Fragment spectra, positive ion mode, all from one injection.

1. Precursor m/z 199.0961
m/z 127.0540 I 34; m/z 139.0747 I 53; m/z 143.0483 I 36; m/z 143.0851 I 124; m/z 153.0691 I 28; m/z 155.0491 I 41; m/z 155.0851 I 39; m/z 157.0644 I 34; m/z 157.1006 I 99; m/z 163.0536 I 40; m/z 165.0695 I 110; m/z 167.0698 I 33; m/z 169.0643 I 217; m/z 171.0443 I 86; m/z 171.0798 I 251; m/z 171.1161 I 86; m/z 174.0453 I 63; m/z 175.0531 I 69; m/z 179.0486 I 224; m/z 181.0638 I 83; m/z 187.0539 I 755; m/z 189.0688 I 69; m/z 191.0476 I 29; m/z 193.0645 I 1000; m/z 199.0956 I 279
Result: Ion formula C10H15O4+; adduct and structure open. A better scan would help confirm this. RT = 5.5 min

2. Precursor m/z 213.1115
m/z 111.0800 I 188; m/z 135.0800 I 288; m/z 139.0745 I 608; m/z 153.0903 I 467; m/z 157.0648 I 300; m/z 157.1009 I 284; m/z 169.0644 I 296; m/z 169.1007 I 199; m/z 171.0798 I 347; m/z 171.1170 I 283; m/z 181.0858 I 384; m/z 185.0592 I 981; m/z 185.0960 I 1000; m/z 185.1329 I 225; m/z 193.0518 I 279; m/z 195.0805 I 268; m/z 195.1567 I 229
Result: Ion formula C11H17O4+; adduct and structure open. A better scan would help confirm this. RT = 5.6 min

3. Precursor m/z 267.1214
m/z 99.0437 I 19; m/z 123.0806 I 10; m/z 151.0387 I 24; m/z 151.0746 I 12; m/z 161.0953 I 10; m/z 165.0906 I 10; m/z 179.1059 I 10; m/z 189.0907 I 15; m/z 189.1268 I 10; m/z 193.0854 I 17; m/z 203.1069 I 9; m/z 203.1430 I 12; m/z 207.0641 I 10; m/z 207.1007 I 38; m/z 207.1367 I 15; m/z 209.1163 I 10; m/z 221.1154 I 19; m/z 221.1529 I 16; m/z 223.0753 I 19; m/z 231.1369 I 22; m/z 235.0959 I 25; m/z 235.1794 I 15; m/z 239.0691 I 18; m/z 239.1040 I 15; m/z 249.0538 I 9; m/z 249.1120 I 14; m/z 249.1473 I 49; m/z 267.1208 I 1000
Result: Losses from the precursor: CH4O to 235.0959, CH2O2 to 221.1154, C2H4O2 to 207.1007. Low-mass fragments fit 165.0906 C10H13O2+, 99.0437 C5H7O2+. RT = 5.7 min

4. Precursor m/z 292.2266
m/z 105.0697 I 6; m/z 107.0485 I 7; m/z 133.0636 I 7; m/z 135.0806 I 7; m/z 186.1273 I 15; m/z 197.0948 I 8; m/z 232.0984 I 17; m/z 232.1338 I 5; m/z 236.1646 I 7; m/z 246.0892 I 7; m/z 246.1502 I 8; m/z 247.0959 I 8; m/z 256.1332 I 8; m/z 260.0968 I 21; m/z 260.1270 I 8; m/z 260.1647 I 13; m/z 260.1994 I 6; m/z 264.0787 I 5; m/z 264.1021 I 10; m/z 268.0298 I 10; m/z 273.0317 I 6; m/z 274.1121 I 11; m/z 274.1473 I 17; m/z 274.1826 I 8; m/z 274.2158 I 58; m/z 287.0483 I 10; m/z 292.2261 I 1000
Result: Likely formula C18H29NO2 ([M+H]+, ion C18H30NO2+). RT = 5.7 min

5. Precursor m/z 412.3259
m/z 59.0469 I 139; m/z 59.0499 I 388 "C3H7O+"; m/z 108.1177 I 53; m/z 115.0753 I 59 "C6H11O2+"; m/z 115.9025 I 46; m/z 117.0907 I 1000 "C6H13O2+"; m/z 119.0245 I 54; m/z 127.0746 I 58 "C7H11O2+"; m/z 175.1320 I 282 "C9H19O3+"; m/z 181.0852 I 61 "C10H13O3+"; m/z 183.1023 I 53; m/z 183.1971 I 54; m/z 186.1286 I 53; m/z 193.8288 I 55; m/z 193.8769 I 55; m/z 233.1764 I 116; m/z 268.9852 I 55; m/z 367.2699 I 107; m/z 394.1657 I 93
Result: Likely formula C20H42O7 ([M+NH4]+, ion C20H46NO7+). Class: Organooxygen compounds. A better scan would help confirm this. Confidence 0.90. RT = 5.7 min.
Structure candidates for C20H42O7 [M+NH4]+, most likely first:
  CCOC(C)COC(C)COC(C)COC(C)COC(C)COC(C)CO (0.35)
  CCOCC(C)OCC(C)OCC(C)OCC(C)OCC(C)OCC(C)O (0.22)
  none of these (0.43)

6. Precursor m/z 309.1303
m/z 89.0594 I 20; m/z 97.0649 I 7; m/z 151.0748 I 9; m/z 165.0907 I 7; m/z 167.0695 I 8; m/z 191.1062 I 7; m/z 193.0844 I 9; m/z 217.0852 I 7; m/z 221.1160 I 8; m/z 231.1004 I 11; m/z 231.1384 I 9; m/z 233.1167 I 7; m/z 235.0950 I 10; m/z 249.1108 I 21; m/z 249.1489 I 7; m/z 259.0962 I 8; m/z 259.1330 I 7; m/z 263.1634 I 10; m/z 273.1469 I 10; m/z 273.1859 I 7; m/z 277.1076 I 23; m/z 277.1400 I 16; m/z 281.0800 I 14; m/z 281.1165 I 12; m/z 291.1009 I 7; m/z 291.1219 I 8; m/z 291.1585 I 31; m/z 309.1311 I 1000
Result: Tentative composition C14H22NaO6+. Another ion of the same compound would help confirm this. RT = 5.8 min

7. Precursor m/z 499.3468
m/z 57.0311 I 61; m/z 57.0340 I 285 "C3H5O+"; m/z 59.0466 I 80; m/z 59.0496 I 469 "C3H7O+"; m/z 69.0699 I 61 "C5H9+"; m/z 73.0280 I 249 "C3H5O2+"; m/z 73.0649 I 56 "C4H9O+"; m/z 75.0437 I 646 "C3H7O2+"; m/z 85.0643 I 38; m/z 87.0436 I 40; m/z 91.0383 I 93 "C3H7O3+"; m/z 97.0644 I 201 "C6H9O+"; m/z 99.0801 I 268 "C6H11O+"; m/z 103.0752 I 36; m/z 113.0593 I 318 "C6H9O2+"; m/z 115.0749 I 896 "C6H11O2+"; m/z 117.0907 I 516 "C6H13O2+"; m/z 131.0697 I 66 "C6H11O3+"; m/z 133.0855 I 1000 "C6H13O3+"; m/z 163.0735 I 47; m/z 173.1168 I 519 "C9H17O3+"; m/z 175.1316 I 65 "C9H19O3+"; m/z 191.1273 I 200 "C9H19O4+"; m/z 193.0849 I 36; m/z 217.1031 I 39; m/z 249.1685 I 76 "C12H25O5+"; m/z 367.1351 I 39; m/z 381.1516 I 41
Result: Likely formula C24H50O10 ([M+H]+, ion C24H51O10+). Confidence 0.89. RT = 5.9 min

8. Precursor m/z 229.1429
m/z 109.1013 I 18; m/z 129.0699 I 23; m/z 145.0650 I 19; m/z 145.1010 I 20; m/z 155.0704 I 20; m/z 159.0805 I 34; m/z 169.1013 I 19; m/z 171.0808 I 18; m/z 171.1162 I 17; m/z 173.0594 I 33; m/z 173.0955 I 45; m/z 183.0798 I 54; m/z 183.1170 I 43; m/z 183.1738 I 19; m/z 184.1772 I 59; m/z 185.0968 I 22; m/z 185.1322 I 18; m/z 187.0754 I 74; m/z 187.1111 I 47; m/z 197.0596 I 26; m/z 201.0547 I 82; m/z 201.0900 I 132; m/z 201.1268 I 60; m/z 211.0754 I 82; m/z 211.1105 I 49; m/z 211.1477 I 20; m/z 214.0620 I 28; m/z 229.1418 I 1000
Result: Ion formula C12H21O4+; adduct and structure open. A better scan would help confirm this. RT = 6.0 min

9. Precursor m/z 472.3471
m/z 59.0467 I 157; m/z 59.0496 I 707 "C3H7O+"; m/z 87.0441 I 86 "C4H7O2+"; m/z 89.0593 I 828 "C4H9O2+"; m/z 99.0439 I 52 "C5H7O2+"; m/z 99.0802 I 57 "C6H11O+"; m/z 101.0594 I 178 "C5H9O2+"; m/z 103.0749 I 1000 "C5H11O2+"; m/z 107.0698 I 92 "C4H11O3+"; m/z 115.0746 I 92 "C6H11O2+"; m/z 117.0541 I 41 "C5H9O3+"; m/z 117.0906 I 584 "C6H13O2+"; m/z 119.0845 I 46 "C9H11+"; m/z 121.0645 I 34; m/z 129.0903 I 56 "C7H13O2+"; m/z 137.0591 I 81 "C8H9O2+"; m/z 147.1012 I 708 "C7H15O3+"; m/z 161.1167 I 193 "C8H17O3+"; m/z 167.0692 I 40; m/z 175.1328 I 108 "C9H19O3+"; m/z 181.0859 I 60 "C10H13O3+"; m/z 183.8556 I 37; m/z 205.1436 I 146 "C10H21O4+"; m/z 214.1439 I 36; m/z 229.1416 I 40; m/z 237.1112 I 36; m/z 263.1864 I 56; m/z 269.1779 I 39
Result: Likely formula C22H46O9 ([M+NH4]+, ion C22H50NO9+). Class: Organooxygen compounds. Confidence 0.88. RT = 6.0 min

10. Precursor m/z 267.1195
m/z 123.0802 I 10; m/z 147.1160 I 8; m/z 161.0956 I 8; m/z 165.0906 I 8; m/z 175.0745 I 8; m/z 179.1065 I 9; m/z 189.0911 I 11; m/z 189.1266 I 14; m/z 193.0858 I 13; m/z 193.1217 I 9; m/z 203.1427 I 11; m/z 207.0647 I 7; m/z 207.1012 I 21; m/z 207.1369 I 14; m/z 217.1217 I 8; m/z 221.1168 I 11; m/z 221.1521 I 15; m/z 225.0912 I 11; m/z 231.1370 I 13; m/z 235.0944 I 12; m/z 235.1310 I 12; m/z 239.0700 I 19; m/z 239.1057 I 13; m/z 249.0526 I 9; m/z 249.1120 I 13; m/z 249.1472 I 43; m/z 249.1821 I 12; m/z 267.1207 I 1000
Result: Tentative composition C12H20NaO5+. This spectrum alone may not be enough to confirm it. RT = 6.1 min

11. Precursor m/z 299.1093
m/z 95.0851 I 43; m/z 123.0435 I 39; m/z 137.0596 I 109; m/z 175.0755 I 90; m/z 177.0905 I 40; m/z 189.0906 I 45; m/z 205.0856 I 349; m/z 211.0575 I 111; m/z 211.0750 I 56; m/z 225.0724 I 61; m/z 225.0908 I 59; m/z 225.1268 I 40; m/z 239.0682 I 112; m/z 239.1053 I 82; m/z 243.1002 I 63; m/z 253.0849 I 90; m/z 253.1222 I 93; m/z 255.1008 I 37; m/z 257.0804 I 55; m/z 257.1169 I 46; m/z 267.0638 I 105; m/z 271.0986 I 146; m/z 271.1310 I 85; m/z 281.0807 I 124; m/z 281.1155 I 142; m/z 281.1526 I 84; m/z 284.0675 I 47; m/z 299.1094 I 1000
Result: Reads as calcium adduct ion (CaC12H23N2O2S+). Confidence 0.55. RT = 6.1 min

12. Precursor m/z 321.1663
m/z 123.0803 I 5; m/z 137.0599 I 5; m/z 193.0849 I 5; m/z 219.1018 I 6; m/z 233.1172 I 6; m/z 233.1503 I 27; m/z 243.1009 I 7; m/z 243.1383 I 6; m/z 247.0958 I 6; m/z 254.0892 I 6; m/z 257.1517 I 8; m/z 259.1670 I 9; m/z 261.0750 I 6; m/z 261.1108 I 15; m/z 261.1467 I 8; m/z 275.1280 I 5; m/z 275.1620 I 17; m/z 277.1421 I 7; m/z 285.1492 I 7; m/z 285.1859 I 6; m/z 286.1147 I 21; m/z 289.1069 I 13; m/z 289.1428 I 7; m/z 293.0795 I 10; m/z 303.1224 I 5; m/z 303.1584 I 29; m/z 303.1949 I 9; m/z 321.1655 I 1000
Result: Tentative composition C16H26NaO5+. A better scan would help confirm this. RT = 6.2 min

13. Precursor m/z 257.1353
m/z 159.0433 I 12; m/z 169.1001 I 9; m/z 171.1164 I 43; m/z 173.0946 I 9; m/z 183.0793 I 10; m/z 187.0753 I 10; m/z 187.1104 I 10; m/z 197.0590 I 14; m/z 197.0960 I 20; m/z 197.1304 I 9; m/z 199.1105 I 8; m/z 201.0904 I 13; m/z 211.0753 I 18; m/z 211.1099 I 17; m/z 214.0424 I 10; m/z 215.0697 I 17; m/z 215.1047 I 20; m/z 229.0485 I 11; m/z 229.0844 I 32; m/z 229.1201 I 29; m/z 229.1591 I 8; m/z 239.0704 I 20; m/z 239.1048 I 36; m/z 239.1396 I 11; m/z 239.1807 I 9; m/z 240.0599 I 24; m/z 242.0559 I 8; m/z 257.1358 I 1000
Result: Ion formula C11H22NaO5+; adduct and structure open. Another ion of the same compound would help confirm this. RT = 6.3 min

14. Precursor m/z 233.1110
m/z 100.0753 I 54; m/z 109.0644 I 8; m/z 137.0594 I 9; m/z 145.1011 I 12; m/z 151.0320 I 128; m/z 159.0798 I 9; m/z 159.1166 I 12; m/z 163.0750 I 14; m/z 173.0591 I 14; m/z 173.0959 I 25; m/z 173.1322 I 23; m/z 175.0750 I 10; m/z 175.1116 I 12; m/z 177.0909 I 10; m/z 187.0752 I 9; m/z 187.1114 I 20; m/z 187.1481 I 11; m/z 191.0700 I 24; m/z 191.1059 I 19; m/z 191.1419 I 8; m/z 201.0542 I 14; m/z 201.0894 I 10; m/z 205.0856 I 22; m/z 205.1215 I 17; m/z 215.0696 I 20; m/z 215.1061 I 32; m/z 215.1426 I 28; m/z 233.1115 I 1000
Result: Low-mass fragments fit 173.1322 C13H17+, 159.1166 C12H15+, 100.0753 C5H10NO+. RT = 6.4 min

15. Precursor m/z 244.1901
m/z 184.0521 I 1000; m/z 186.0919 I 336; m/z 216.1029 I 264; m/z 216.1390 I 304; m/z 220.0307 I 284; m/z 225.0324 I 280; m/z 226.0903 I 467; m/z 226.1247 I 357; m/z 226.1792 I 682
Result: Ion formula C13H26NO3+; adduct and structure open. A better scan would help confirm this. RT = 6.4 min

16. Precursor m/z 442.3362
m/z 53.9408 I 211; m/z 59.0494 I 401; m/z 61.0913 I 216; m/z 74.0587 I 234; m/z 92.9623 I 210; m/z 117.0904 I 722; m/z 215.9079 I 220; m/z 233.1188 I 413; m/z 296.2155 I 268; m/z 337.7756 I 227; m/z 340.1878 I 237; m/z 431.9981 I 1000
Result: Tentative composition C21H48NO8+. RT = 6.4 min

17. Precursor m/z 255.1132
m/z 72.0441 I 25 "C3H6NO+"; m/z 88.0212 I 27 "C3H6NS+"; m/z 100.0753 I 297 "C5H10NO+"; m/z 101.0785 I 10; m/z 116.0525 I 290 "C5H10NS+"; m/z 117.0563 I 8; m/z 255.1138 I 1000 "C10H20N2NaO2S+ (precursor)"
Result: [M+Na]+ of C10H20N2O2S; best candidate, uncertain: diethylcarbamothioyl N,N-diethylcarbamate, CCN(CC)C(=O)OC(=S)N(CC)CC. Confidence 0.57. RT = 6.4 min

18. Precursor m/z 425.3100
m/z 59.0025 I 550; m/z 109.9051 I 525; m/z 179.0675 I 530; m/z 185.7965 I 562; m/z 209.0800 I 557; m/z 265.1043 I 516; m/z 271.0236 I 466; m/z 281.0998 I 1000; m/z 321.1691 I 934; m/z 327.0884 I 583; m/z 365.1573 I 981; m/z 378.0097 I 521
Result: Tentative composition C21H45O8+. A better scan would help confirm this. RT = 6.4 min

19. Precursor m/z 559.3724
m/z 523.3504 I 10; m/z 541.3610 I 274 "C32H49N2O5+ (H2O lost)"; m/z 542.3644 I 99; m/z 559.3714 I 1000 "C32H51N2O6+ (precursor)"
Result: Tentative composition C32H51N2O6+. Confidence 0.57. RT = 6.8 min.
Structure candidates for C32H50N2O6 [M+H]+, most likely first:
  CC1CC(C)CC(C)C(O)C(C#N)=CC=CCC(C2CCCC2C(=O)N2CCOCC2)OC(=O)CC(O)C(C)C1 (0.12)
  CC1(C)CC(C(CC(=O)O)NC(=O)CON=C2C=C3CCC4C(CCC5(C)C4CCC5(C)O)C3(C)CC2)CCO1 (0.04)
  none of these (0.84)

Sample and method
Source given for the study: environmental samples
Acquired on: LTQ Orbitrap Elite
Preparation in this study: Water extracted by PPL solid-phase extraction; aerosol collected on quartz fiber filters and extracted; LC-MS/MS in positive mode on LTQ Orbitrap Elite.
Sample: setting: coastal air; site: Imperial Beach; method: LC-MS/MS positive mode, LTQ Orbitrap Elite; latitude and longitude as deposited: 32.58 N, 117.13 W; material: aerosol
Project: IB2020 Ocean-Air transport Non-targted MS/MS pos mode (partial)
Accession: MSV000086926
